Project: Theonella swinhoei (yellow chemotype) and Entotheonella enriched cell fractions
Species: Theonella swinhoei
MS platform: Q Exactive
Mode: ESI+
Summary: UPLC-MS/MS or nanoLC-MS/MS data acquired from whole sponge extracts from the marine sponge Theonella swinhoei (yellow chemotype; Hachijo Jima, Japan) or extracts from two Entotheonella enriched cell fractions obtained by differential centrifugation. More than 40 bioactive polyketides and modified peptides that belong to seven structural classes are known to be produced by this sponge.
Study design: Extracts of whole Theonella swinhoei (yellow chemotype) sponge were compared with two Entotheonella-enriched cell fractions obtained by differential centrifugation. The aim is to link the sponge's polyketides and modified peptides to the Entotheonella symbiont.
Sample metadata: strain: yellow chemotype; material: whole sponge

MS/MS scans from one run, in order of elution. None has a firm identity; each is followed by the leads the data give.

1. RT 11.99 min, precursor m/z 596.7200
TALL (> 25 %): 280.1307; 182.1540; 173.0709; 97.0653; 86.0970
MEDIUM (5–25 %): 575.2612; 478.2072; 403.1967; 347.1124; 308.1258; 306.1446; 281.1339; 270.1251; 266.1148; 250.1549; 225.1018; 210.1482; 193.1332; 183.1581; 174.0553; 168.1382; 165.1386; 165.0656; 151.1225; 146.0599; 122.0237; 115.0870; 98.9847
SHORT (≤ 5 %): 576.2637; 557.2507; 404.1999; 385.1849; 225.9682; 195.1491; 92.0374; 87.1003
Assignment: By mass alone: 165.1386 C10H17N2+, 115.0870 C5H11N2O+, 97.0653 C6H9O+, 86.0970 C5H12N+. Commonly read as 86.0970 (leucine or isoleucine immonium), though other structures fit. No formula scored well. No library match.

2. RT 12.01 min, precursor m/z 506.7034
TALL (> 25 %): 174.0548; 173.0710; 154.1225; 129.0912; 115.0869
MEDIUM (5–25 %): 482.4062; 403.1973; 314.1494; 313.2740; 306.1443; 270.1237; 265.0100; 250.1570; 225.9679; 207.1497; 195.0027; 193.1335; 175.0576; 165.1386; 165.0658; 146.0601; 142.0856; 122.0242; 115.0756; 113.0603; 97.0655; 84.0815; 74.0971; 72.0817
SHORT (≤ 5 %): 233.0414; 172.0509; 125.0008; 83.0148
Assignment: By mass alone: 165.1386 C10H17N2+, 129.0912 C7H13O2+, 115.0869 C5H11N2O+, 115.0756 C6H11O2+, 113.0603 C6H9O2+, 97.0655 C6H9O+, 84.0815 C5H10N+, 74.0971 C4H12N+, 72.0817 C4H10N+. No formula scored well. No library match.

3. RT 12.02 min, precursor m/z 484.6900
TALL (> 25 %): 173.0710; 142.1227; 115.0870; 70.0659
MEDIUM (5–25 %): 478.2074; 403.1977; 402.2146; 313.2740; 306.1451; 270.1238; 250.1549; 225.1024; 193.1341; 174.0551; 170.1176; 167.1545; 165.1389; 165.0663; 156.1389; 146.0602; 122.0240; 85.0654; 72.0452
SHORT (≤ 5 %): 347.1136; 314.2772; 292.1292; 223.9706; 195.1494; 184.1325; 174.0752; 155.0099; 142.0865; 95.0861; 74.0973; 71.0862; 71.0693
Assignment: By mass alone: 167.1545 C10H19N2+, 165.1389 C10H17N2+, 156.1389 C9H18NO+, 115.0870 C5H11N2O+, 85.0654 C5H9O+, 72.0452 C3H6NO+, 70.0659 C4H8N+. Commonly read as 70.0659 (proline immonium), though other structures fit. No formula scored well. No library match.
